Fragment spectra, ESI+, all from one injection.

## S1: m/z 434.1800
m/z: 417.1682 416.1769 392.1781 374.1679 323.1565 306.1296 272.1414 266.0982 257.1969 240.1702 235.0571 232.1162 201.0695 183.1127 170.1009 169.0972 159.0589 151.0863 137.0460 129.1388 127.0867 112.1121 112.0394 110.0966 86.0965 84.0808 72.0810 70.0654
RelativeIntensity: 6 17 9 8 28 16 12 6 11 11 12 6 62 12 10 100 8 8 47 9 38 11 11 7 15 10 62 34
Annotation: By mass alone: 129.1388 C7H17N2+, 112.1121 C7H14N+, 112.0394 C5H6NO2+, 110.0966 C7H12N+, 86.0965 C5H12N+, 84.0808 C5H10N+, 72.0810 C4H10N+, 70.0654 C4H8N+. Tentative formulas, best first: C21H25N5NaO4+, score 0.20. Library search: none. Elutes at 0.5 min.

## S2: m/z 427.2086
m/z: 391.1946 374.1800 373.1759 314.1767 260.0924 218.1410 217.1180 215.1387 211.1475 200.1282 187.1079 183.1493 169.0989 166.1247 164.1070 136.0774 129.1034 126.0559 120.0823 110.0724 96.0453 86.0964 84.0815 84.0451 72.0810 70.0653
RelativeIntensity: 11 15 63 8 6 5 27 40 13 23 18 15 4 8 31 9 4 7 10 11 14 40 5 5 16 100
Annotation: Mass differences fit 3 H2O to 373.1759. By mass alone: 126.0559 C6H8NO2+, 96.0453 C5H6NO+, 86.0964 C5H12N+, 72.0810 C4H10N+, 70.0653 C4H8N+. No confident formula. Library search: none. Elutes at 1.4 min.

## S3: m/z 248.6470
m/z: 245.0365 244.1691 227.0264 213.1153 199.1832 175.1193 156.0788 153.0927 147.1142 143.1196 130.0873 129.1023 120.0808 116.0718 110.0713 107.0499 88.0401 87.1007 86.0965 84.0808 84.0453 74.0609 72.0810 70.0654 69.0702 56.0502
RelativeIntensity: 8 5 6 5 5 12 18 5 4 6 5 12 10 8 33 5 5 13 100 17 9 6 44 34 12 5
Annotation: No confident formula. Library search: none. Elutes at 1.6 min.

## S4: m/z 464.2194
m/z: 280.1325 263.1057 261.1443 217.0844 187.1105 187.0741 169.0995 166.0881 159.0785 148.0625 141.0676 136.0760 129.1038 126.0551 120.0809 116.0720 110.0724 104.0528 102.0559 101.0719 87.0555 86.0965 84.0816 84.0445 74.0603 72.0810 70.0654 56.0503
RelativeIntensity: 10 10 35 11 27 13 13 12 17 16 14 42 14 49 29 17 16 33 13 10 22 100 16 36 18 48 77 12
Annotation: By mass alone: 120.0809 C8H10N+, 102.0559 C4H8NO2+, 101.0719 C4H9N2O+, 87.0555 C3H7N2O+, 86.0965 C5H12N+, 84.0816 C5H10N+, 84.0445 C4H6NO+, 74.0603 C3H8NO+, 72.0810 C4H10N+, 70.0654 C4H8N+, 56.0503 C3H6N+. No confident formula. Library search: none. Elutes at 1.6 min.

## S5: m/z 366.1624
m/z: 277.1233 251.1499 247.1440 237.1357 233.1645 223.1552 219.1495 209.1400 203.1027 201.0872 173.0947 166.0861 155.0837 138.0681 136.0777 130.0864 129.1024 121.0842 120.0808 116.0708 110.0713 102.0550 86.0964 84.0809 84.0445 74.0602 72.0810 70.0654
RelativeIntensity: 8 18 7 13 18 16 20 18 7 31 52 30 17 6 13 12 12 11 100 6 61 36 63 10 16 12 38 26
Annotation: By mass alone: 120.0808 C8H10N+, 116.0708 C5H10NO2+, 102.0550 C4H8NO2+, 86.0964 C5H12N+, 84.0809 C5H10N+, 84.0445 C4H6NO+, 74.0602 C3H8NO+, 72.0810 C4H10N+, 70.0654 C4H8N+. No confident formula. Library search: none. Elutes at 1.7 min.

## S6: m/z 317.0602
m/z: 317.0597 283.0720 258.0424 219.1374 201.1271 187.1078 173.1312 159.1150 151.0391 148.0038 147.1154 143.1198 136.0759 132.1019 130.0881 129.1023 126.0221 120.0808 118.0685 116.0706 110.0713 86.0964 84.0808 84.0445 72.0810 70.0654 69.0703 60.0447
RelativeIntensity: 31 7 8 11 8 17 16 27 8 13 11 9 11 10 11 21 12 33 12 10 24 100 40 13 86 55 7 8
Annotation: Ion formula probably C10H18N2NaO4S2+. Another ion of the same compound would help confirm this. Elutes at 2.1 min.
Peak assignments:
  60.0447 C2H6NO+
  69.0703 C5H9+
  70.0654 C4H8N+
  72.0810 C4H10N+
  84.0445 C4H6NO+
  84.0808 C5H10N+
  86.0964 C5H12N+
  116.0706 C5H10NO2+
  118.0685 C5H12NS+
  120.0808 C8H10N+
  126.0221 C2H8NO3S+
  129.1023 C6H13N2O+
  132.1019 C6H14NO2+
  136.0759 C8H10NO+
  151.0391 C8H7O3+
  187.1078 C8H15N2O3+
  283.0720 C10H16N2NaO4S+
  317.0597 C10H18N2NaO4S2+ precursor

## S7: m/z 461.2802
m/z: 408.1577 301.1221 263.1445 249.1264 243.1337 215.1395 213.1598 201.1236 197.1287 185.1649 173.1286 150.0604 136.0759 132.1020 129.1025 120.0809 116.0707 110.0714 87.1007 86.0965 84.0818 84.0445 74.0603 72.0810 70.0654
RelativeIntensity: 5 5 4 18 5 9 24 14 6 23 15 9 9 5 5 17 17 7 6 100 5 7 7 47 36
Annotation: Likely formula C21H40N4O5S ([M+H]+, ion C21H41N4O5S+). Elutes at 2.5 min.
Peak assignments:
  70.0654 C4H8N+
  72.0810 C4H10N+
  74.0603 C3H8NO+
  84.0445 C4H6NO+
  84.0818 C5H10N+
  86.0965 C5H12N+
  110.0714 C5H8N3+
  116.0707 C5H10NO2+
  120.0809 C8H10N+
  129.1025 C6H13N2O+
  132.1020 C6H14NO2+
  136.0759 C8H10NO+
  173.1286 C8H17N2O2+
  185.1649 C10H21N2O+
  197.1287 C10H17N2O2+
  201.1236 C9H17N2O3+
  213.1598 C11H21N2O2+
  215.1395 C10H19N2O3+
  243.1337 C11H19N2O4+
  263.1445 C11H23N2O3S+
  301.1221 C13H21N2O4S+

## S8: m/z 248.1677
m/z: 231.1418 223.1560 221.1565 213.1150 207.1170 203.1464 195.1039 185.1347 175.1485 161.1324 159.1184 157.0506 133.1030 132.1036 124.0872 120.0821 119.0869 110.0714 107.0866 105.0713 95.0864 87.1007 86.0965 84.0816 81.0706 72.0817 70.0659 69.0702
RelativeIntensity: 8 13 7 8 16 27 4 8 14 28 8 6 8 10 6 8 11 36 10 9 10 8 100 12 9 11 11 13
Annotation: Mass differences fit CH3NO to 203.1464. Tentative formulas, best first: C12H26NO2S+, score 0.64. Top candidate: [M+H]+ of C12H25NO2S. Under C12H26NO2S+: assigned ions: 231.1418 C12H23O2S+, 221.1565 C11H25O2S+, 203.1464 C11H23OS+, 185.1347 C11H21S+, 161.1324 C12H17+, 120.0821 C8H10N+, 107.0866 C8H11+, 95.0864 C7H11+, 86.0965 C5H12N+, 84.0816 C5H10N+, 81.0706 C6H9+, 72.0817 C4H10N+, 70.0659 C4H8N+, 69.0702 C5H9+. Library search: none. Elutes at 2.5 min.

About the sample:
Organism or sample type: Mus musculus
Mass spectrometer: Q Exactive
Medium: high-fat diet
Material: feces
Health: obstructive sleep apnea model
Treatment: intermittent hypoxia and hypercapnia
Method: RPLC positive mode Q Exactive
Time: age 13 weeks
Genotype: Ldlr knockout
Project: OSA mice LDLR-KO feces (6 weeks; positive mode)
